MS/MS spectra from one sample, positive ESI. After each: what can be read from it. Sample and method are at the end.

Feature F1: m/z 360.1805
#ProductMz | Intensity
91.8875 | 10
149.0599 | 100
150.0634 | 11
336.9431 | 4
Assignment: Best ion formula, uncertain: C20H26NO5+. A better scan would help confirm this. (p = 0.86). RT = 5.0 min.
Peak formulas, by exact mass: m/z 149.0599 C9H9O2+

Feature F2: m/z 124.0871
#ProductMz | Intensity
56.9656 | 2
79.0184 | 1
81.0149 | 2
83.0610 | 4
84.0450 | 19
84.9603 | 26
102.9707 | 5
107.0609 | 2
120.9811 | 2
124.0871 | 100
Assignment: Best ion formula, uncertain: C6H10N3+. A better scan would help confirm this. RT = 5.1 min

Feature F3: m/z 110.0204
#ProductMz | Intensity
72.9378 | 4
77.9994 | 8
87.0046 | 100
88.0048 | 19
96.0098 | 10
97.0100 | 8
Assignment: Reads as magnesium adduct ion (MgC2H4N3O+). A better scan would help confirm this. (p = 0.89). RT = 5.0 min

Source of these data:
Species: Homo sapiens
MS platform: Q Exactive
Study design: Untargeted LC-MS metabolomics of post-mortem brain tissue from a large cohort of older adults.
Sample: material: brain tissue
Study: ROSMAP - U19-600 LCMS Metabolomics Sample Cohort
